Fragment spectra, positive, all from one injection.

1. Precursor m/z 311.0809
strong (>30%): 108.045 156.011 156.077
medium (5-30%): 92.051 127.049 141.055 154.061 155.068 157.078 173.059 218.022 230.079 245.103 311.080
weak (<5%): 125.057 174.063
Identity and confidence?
[M+H]+ of C12H14N4O4S, probably Sulfadimethoxine, COc1cc(NS(=O)(=O)c2ccc(N)cc2)nc(OC)n1. (p = 0.78). Retention time: 5.2 min.
Fragment ions: 92.051 = C6H6N+ (*c1ccc(N)cc1); 108.045 = C6H6NO+; 127.049 = C5H7N2O2+; 141.055 = C7H9O3+; 154.061 = C6H8N3O2+ (*Nc1cc(OC)nc(OC)n1); 156.011 = C6H6NO2S+ (*S(=O)(=O)c1ccc(N)cc1); 156.077 = C6H10N3O2+ (*Nc1cc(OC)nc(OC)n1); 218.022 = C6H8N3O4S+ (*S(=O)(=O)Nc1cc(OC)nc(OC)n1); 245.103 = C12H13N4O2+ (H2O2S lost); 311.080 = precursor
Possible structures for C12H14N4O4S [M+H]+ (probability): Sulfadimethoxine, COc1cc(NS(=O)(=O)c2ccc(N)cc2)nc(OC)n1 (78%); sulphamoprine, COc1cc(OC)nc(NS(=O)(=O)c2ccc(N)cc2)n1 (9%); Sulfadoxine, COc1ncnc(NS(=O)(=O)c2ccc(N)cc2)c1OC (5%); something else (8%)

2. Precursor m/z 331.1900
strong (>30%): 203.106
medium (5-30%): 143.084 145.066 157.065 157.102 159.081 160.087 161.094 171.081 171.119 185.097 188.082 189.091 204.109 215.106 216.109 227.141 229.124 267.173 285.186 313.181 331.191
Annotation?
Tentatively 15-Hydroxy-7-oxodehydroabietic acid, CC(C)(O)c1ccc2c(c1)C(=O)CC1C(C)(C(=O)O)CCCC21C or a related isomer (C20H26O4, [M+H]+). (p = 0.55). Retention time: 6.2 min.
Fragment ions: 143.084 = C11H11+; 145.066 = C10H9O+; 157.065 = C11H9O+; 157.102 = C12H13+; 159.081 = C11H11O+; 171.081 = C12H11O+; 171.119 = C13H15+; 185.097 = C13H13O+; 189.091 = C12H13O2+; 203.106 = C13H15O2+; 215.106 = C14H15O2+; 227.141 = C16H19O+; 229.124 = C15H17O2+; 267.173 = C19H23O+ (CH2O2 + H2O lost); 285.186 = C19H25O2+ (CH2O2 lost); 313.181 = C20H25O3+ (H2O lost); 331.191 = precursor
Possible structures for C20H26O4 [M+H]+ (probability): 15-Hydroxy-7-oxodehydroabietic acid, CC(C)(O)c1ccc2c(c1)C(=O)CC1C(C)(C(=O)O)CCCC21C (39%); something else (61%)

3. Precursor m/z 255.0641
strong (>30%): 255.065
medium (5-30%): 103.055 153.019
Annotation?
[M+H]+ of C15H10O4; probably Chrysin, O=c1cc(-c2ccccc2)oc2cc(O)cc(O)c12 or a near isomer. Class: Flavonoids. (p = 0.72). Retention time: 6.6 min.
Fragment ions: 103.055 = C8H7+; 153.019 = C7H5O4+; 255.065 = precursor
Possible structures for C15H10O4 [M+H]+ (probability): Chrysin, O=c1cc(-c2ccccc2)oc2cc(O)cc(O)c12 (18%); Primetin, O=c1cc(-c2ccccc2)oc2c(O)ccc(O)c12 (4%); something else (78%)

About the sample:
Source given for the study: Homo sapiens
Mass spectrometer: maXis
Preparation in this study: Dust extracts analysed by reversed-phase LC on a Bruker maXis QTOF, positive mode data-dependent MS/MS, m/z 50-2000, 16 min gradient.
Project: Mattress Dust
Keywords: asthma
